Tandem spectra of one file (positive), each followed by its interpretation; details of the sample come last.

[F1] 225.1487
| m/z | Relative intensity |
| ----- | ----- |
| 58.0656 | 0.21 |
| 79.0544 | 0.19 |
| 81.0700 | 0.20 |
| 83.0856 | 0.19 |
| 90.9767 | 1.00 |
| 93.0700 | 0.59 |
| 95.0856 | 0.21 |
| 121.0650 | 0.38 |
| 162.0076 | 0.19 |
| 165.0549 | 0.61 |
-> C13H21O3+; most likely C13H20O3 as [M+H]+. No structure assigned. RT 4.0 min.

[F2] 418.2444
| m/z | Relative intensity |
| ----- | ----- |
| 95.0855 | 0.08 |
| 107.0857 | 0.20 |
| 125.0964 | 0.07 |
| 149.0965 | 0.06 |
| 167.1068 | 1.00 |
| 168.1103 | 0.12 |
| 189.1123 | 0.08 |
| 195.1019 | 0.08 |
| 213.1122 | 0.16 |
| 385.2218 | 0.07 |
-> C20H36NO8+; most likely C20H32O8 as [M+NH4]+. No structure assigned. RT 4.0 min.
Peak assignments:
- m/z 213.1122 C11H17O4+
- m/z 195.1019 C11H15O3+
- m/z 189.1123 C9H17O4+
- m/z 167.1068 C10H15O2+
- m/z 149.0965 C10H13O+
- m/z 125.0964 C8H13O+
- m/z 107.0857 C8H11+
- m/z 95.0855 C7H11+

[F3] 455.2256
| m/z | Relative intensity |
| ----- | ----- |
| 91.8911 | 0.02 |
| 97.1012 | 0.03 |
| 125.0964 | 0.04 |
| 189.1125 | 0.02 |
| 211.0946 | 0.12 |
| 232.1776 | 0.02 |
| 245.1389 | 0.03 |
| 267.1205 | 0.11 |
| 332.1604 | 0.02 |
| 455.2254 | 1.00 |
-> Tentative composition C21H36NaO9+. RT 4.0 min.
Peak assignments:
- m/z 455.2254 C21H36NaO9+ precursor
- m/z 267.1205 C12H20NaO5+
- m/z 245.1389 C12H21O5+
- m/z 211.0946 C9H16NaO4+
- m/z 189.1125 C9H17O4+
- m/z 125.0964 C8H13O+
- m/z 97.1012 C7H13+

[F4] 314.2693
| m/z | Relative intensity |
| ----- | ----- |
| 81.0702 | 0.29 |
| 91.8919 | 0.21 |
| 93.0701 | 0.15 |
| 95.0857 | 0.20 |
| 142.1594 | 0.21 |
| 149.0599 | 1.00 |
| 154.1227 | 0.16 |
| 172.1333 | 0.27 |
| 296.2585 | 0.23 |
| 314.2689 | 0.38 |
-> The ion is C18H36NO3+. RT 4.0 min.
Peak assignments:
- m/z 314.2689 C18H36NO3+ precursor
- m/z 296.2585 C18H34NO2+ (loss of H2O)
- m/z 172.1333 C9H18NO2+
- m/z 154.1227 C9H16NO+
- m/z 142.1594 C9H20N+
- m/z 95.0857 C7H11+
- m/z 93.0701 C7H9+
- m/z 81.0702 C6H9+

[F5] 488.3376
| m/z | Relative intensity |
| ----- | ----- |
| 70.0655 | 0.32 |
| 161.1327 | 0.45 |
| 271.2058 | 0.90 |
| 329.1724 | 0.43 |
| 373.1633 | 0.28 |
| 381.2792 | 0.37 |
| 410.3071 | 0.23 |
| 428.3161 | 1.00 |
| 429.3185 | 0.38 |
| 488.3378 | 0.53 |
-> Tentative composition C29H46NO5+. RT 4.0 min.
Peak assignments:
- m/z 488.3378 C29H46NO5+ precursor
- m/z 428.3161 C27H42NO3+ (loss of C2H4O2)
- m/z 410.3071 C27H40NO2+ (loss of C2H6O3)
- m/z 381.2792 C26H37O2+
- m/z 271.2058 C19H27O+
- m/z 161.1327 C12H17+
- m/z 70.0655 C4H8N+

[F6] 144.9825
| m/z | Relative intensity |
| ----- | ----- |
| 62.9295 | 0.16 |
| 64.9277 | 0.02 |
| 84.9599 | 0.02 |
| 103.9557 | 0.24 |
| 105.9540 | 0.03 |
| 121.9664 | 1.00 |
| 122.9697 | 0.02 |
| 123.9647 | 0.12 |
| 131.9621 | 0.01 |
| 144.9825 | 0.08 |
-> Reads as inorganic or metal-containing ion. RT 4.1 min.

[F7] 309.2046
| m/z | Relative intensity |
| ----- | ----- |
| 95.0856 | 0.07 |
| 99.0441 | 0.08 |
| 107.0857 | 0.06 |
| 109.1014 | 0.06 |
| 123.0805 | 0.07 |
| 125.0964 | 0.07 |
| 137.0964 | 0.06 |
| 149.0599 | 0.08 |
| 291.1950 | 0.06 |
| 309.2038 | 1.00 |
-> Tentative composition C16H30NaO4+. Another ion of the same compound would help confirm this. RT 4.1 min.
Peak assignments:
- m/z 309.2038 C16H30NaO4+ precursor
- m/z 137.0964 C9H13O+
- m/z 125.0964 C8H13O+
- m/z 123.0805 C8H11O+
- m/z 109.1014 C8H13+
- m/z 107.0857 C8H11+
- m/z 99.0441 C5H7O2+
- m/z 95.0856 C7H11+

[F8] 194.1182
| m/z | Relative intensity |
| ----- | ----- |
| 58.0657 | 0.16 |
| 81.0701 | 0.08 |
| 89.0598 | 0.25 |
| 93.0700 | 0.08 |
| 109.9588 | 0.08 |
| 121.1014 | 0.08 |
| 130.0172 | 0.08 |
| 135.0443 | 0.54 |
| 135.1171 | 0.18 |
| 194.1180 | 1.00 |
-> C11H16NO2+; most likely C11H15NO2 as [M+H]+. No structure assigned. RT 4.1 min.
Peak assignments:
- m/z 194.1180 C11H16NO2+ precursor
- m/z 135.1171 C10H15+ (loss of CHNO2)
- m/z 135.0443 C8H7O2+ (loss of C3H9N)
- m/z 121.1014 C9H13+ (loss of C2H3NO2)
- m/z 93.0700 C7H9+
- m/z 81.0701 C6H9+
- m/z 58.0657 C3H8N+

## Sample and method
Sample origin: Homo sapiens
Instrument: Q Exactive
Study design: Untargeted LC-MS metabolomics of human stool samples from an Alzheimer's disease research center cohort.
Sample metadata: material: stool
Dataset: U19 Stanford ADRC Samples
